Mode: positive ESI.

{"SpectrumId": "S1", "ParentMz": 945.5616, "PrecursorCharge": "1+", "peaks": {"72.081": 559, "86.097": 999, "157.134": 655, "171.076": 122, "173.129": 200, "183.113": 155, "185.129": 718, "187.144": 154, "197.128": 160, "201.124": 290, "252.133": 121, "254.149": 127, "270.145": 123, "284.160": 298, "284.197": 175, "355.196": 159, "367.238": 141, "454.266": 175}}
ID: Low-mass fragments fit 173.129 C8H17N2O2+, 171.076 C7H11N2O3+, 157.134 C8H17N2O+, 86.097 C5H12N+, 72.081 C4H10N+. Possible markers: 86.097 (leucine or isoleucine immonium). No confident formula. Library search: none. Elutes at 2.3 min.

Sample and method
Sample origin: Staphylococcus
MS platform: Q Exactive HF
Study design: Butanol-extracted peptides from bacterial culture supernatants of Staphylococcus were analysed by non-targeted LC-MS/MS. The design includes heterologous expression of an antimicrobial peptide gene cluster and knockouts of individual cluster genes, plus cultures in different media.
Preparation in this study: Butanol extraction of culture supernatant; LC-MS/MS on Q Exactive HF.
Medium: BM
Study: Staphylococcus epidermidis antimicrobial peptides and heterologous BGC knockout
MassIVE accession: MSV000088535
